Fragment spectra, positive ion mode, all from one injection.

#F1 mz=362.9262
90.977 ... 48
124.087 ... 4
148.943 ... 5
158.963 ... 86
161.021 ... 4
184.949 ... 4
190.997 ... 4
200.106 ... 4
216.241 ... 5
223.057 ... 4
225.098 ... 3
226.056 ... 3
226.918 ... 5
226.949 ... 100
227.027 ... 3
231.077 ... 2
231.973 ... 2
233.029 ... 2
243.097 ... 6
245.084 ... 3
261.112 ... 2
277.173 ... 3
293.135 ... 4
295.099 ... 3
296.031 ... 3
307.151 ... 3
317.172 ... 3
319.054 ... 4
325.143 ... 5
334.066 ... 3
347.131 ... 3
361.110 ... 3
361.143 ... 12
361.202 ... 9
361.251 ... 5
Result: Reads as inorganic or metal-containing ion. Retention time: 10.1 min.

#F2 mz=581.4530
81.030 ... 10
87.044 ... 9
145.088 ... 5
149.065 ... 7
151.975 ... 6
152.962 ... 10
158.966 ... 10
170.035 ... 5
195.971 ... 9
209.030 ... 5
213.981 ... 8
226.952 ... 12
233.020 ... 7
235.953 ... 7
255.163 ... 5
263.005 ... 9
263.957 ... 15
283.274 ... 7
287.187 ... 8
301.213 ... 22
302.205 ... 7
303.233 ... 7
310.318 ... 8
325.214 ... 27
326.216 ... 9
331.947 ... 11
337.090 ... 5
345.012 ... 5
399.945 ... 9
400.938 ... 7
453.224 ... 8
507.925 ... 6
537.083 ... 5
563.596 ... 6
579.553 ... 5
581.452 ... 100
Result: Best ion formula, uncertain: C36H62NaO4+. This scan alone may not settle the call. Retention time: 10.2 min.

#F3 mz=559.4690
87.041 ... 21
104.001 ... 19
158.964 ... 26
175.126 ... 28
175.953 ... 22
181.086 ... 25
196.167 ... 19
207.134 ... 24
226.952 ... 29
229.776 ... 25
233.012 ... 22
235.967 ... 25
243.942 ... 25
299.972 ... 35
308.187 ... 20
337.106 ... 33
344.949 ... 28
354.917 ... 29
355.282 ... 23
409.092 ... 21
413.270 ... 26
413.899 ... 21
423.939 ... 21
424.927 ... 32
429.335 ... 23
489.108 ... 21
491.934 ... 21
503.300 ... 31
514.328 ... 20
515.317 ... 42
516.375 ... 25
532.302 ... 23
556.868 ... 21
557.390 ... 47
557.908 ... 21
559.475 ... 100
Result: Best ion formula, uncertain: C36H63O4+. This scan alone may not settle the call. Retention time: 10.2 min.

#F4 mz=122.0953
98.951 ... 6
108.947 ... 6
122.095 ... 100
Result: Ion formula C8H12N+; adduct and structure open. This scan alone may not settle the call. Retention time: 10.2 min.

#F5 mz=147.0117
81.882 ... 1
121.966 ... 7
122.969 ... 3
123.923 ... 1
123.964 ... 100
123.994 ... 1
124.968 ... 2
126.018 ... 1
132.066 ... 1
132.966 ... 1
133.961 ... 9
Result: Reads as inorganic or metal-containing ion. Retention time: 10.2 min.

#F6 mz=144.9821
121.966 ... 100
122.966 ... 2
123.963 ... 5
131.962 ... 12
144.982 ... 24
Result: Reads as inorganic or metal-containing ion. Retention time: 10.2 min.

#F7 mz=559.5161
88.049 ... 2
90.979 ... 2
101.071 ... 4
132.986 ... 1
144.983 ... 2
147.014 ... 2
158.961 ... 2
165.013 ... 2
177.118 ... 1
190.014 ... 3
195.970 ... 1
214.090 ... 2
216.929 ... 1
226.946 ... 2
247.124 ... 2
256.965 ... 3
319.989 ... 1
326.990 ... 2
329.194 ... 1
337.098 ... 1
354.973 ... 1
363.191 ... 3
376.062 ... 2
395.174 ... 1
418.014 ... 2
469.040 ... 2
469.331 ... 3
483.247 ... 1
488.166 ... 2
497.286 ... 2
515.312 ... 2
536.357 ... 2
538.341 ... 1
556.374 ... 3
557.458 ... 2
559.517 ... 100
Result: Best ion formula, uncertain: C34H68N2NaO2+. Another ion of the same compound would help confirm this. Retention time: 10.3 min.

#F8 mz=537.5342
101.072 ... 3
147.013 ... 5
158.932 ... 2
191.015 ... 5
195.976 ... 2
203.121 ... 2
223.951 ... 2
226.947 ... 5
230.983 ... 2
237.098 ... 3
254.256 ... 4
281.294 ... 18 C18H37N2+
282.277 ... 100 C18H36NO+
283.280 ... 17
284.296 ... 2
299.307 ... 23 C18H39N2O+
309.324 ... 3
310.307 ... 3
322.248 ... 2
327.184 ... 2
336.911 ... 2
342.047 ... 2
350.062 ... 2
367.174 ... 2
379.132 ... 2
387.194 ... 2
387.872 ... 2
392.244 ... 2
401.071 ... 3
467.193 ... 2
469.921 ... 2
519.531 ... 4
535.243 ... 3
535.328 ... 4
535.422 ... 2
537.533 ... 69 C34H69N2O2+ (precursor)
Result: Ion C34H69N2O2+, likely [M+H]+ of C34H68N2O2; structure open. This scan alone may not settle the call. Retention time: 10.3 min.
Possible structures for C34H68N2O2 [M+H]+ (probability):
N-[2-(hexadecanoylamino)ethyl]hexadecanamide, CCCCCCCCCCCCCCCC(=O)NCCNC(=O)CCCCCCCCCCCCCCC (0.17)
2-hexyl-N-[2-(2-hexyldecanoylamino)ethyl]decanamide, CCCCCCCCC(CCCCCC)C(=O)NCCNC(=O)C(CCCCCC)CCCCCCCC (0.03)
none of these (0.80)

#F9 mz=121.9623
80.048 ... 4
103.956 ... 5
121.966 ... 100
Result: Reads as inorganic or metal-containing ion. This scan alone may not settle the call. Retention time: 10.4 min.

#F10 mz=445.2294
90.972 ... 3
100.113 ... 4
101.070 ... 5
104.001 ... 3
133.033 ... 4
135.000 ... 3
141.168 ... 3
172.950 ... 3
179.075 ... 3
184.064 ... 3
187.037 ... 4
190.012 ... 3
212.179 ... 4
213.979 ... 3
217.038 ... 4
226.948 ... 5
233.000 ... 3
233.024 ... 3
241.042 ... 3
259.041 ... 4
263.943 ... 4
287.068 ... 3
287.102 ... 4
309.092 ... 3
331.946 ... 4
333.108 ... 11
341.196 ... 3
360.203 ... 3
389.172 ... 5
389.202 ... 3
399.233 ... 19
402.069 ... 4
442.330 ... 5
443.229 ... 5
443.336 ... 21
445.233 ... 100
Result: Low-mass fragments fit 101.070 C4H9N2O+, 100.113 C6H14N+. No confident formula. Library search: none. Retention time: 10.4 min.

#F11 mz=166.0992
80.047 ... 2
124.086 ... 76 C6H10N3+
125.084 ... 6
148.051 ... 2
148.089 ... 3
149.071 ... 4 C8H9N2O+
166.097 ... 100 C8H12N3O+ (precursor)
Result: Best ion formula, uncertain: C8H12N3O+. This scan alone may not settle the call. Retention time: 10.4 min.
Possible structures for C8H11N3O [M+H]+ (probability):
N-(4,6-dimethylpyrimidin-2-yl)acetamide, CC(=O)Nc1nc(C)cc(C)n1 (0.16)
none of these (0.84)

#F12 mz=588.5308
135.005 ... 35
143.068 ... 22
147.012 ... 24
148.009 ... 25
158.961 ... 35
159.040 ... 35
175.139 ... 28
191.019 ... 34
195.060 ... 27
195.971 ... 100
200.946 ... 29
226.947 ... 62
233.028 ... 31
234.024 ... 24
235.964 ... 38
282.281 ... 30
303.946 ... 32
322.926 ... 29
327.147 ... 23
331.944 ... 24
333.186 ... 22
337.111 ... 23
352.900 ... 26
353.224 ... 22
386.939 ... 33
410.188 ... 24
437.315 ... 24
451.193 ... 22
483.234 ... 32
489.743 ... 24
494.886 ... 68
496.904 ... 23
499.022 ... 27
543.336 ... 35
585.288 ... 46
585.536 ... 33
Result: Best ion formula, uncertain: C38H70NO3+. This scan alone may not settle the call. Retention time: 10.4 min.

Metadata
Source: Homo sapiens
MS platform: impact
Study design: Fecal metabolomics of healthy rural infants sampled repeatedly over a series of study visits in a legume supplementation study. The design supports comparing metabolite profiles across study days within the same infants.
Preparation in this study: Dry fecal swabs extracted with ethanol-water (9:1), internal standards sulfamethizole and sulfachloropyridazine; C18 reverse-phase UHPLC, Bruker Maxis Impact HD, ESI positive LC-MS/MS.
Run details: method: C18 reverse phase, ESI positive, Maxis Impact HD; extract: ethanol-water (9:1); clinical group: healthy; time: day 6; material: feces
Project: Malawi Legume Study
